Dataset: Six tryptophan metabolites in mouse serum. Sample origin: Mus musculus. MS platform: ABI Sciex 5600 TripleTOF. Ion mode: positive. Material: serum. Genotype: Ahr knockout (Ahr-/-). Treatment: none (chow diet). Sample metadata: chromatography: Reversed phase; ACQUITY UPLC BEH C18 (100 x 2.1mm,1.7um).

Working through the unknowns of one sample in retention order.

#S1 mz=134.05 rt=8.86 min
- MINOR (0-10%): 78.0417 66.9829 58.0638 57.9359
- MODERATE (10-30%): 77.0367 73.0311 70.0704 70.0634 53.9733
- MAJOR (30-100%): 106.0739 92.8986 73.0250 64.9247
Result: Reads as inorganic or metal-containing ion. This scan alone may not settle the call. Confidence 0.78.

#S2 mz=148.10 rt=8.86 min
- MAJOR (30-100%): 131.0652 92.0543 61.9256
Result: Reads as inorganic or metal-containing ion. This scan alone may not settle the call. Confidence 0.78.

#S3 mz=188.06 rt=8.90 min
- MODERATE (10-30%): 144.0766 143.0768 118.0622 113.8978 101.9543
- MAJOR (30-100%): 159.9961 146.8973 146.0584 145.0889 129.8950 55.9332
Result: Reads as inorganic or metal-containing ion. This scan alone may not settle the call. Confidence 0.78.

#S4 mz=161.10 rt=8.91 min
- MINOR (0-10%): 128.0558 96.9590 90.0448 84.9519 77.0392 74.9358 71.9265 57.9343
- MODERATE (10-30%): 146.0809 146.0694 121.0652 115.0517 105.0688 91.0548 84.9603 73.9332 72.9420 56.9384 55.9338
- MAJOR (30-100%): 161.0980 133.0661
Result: Reads as inorganic or metal-containing ion. This scan alone may not settle the call. Confidence 0.78.

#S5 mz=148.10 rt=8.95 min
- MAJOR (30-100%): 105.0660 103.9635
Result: Reads as inorganic or metal-containing ion. This scan alone may not settle the call. Confidence 0.78.

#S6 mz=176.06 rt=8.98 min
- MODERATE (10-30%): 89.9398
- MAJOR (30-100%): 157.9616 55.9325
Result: Reads as inorganic or metal-containing ion. This scan alone may not settle the call. Confidence 0.78.

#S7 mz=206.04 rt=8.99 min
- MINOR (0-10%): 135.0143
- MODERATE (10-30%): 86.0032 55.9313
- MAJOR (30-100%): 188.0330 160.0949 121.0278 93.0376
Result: Reads as inorganic or metal-containing ion. This scan alone may not settle the call. Confidence 0.78.

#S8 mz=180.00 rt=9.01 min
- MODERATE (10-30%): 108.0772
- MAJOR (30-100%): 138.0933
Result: Reads as inorganic or metal-containing ion. This scan alone may not settle the call. Confidence 0.78.
